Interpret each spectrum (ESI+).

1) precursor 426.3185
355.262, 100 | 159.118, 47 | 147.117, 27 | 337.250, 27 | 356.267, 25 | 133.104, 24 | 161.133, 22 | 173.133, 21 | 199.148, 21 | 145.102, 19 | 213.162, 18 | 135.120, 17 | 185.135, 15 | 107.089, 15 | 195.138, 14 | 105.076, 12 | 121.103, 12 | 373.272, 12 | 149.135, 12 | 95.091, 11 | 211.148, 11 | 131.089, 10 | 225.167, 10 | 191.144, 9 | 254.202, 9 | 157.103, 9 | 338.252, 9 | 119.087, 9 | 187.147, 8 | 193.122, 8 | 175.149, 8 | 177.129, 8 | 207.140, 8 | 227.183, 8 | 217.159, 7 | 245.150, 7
The ion is C24H44NO5+. A better scan would help confirm this. Retention time: 5.2 min.

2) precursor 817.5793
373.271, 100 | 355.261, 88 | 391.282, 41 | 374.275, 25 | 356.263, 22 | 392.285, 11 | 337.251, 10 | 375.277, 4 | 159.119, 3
The ion is C48H81O10+. A better scan would help confirm this. Retention time: 5.2 min.

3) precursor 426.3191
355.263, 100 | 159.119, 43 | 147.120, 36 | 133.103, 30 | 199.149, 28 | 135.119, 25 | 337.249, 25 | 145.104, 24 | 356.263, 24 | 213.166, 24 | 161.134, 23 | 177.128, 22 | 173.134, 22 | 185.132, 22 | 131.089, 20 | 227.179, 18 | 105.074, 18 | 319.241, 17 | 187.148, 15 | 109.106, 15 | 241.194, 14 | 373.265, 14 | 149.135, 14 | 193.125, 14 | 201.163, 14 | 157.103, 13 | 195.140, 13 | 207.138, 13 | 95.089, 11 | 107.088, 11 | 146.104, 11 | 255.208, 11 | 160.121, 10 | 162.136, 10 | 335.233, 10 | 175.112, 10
The ion is C24H44NO5+. A better scan would help confirm this. Some main peaks are unassigned, so the spectrum may be mixed. Retention time: 5.2 min.

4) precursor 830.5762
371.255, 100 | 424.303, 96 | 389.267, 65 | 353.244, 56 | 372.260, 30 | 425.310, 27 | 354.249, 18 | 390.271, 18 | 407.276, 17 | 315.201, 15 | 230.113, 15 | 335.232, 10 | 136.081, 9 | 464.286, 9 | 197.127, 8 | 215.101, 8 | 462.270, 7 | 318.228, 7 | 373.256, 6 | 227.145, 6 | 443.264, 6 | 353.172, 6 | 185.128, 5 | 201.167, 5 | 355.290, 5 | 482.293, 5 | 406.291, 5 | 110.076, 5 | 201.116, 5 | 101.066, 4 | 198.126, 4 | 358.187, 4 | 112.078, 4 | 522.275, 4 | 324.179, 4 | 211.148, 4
Tentative composition C48H80NO10+. Another ion of the same compound would help confirm this. Retention time: 5.3 min.

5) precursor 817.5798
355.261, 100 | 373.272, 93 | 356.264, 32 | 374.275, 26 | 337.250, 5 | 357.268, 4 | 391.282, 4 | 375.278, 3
The ion is C48H81O10+. A better scan would help confirm this. Retention time: 5.4 min.

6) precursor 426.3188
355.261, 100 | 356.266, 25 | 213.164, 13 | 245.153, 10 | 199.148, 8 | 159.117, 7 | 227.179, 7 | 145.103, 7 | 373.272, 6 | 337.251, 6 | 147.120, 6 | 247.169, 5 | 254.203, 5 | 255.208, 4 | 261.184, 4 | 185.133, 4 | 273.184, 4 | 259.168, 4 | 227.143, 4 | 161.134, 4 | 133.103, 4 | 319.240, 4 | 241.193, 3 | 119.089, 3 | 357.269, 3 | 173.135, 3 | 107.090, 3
The ion is C24H44NO5+. A better scan would help confirm this. Retention time: 5.4 min.

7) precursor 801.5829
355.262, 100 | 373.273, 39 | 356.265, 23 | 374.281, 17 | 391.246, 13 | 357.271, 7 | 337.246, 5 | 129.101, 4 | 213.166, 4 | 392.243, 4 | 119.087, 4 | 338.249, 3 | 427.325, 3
Tentative composition C48H81O9+. A better scan would help confirm this. Retention time: 5.5 min.

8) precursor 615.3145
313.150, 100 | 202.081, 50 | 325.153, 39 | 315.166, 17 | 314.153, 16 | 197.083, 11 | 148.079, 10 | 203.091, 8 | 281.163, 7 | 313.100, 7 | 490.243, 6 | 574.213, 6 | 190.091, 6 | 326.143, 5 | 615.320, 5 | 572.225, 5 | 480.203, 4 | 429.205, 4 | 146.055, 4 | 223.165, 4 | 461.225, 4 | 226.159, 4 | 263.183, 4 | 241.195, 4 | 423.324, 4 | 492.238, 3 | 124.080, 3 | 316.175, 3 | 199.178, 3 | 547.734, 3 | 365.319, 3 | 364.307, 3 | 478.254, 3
Tentatively Urobilinogen, CCC1=C(C)C(Cc2[nH]c(Cc3[nH]c(CC4NC(=O)C(C)=C4CC)c(C)c3CCC(=O)O)c(CCC(=O)O)c2C)NC1=O (C33H44N4O6, [M+Na]+). Likely class: Tetrapyrroles and derivatives. Confidence 0.52. Retention time: 5.6 min.
Candidates for C33H44N4O6 [M+Na]+, with the chance of each: Urobilinogen, CCC1=C(C)C(Cc2[nH]c(Cc3[nH]c(CC4NC(=O)C(C)=C4CC)c(C)c3CCC(=O)O)c(CCC(=O)O)c2C)NC1=O 0.52; CCC1=C(C)C(Cc2[nH]c(Cc3[nH]c(CC4NC(=O)C(CC)=C4C)c(C)c3CCC(=O)O)c(CCC(=O)O)c2C)NC1=O 0.16; other 0.32

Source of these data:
Organism: Mus musculus
Acquired on: maXis 4G
Treatment: taurocholic acid gavage
Extract: methanol-water (7:3)
Material: duodenum
Data set: Bile acids gavage experiment
Tags: bile acids, mice
Accession: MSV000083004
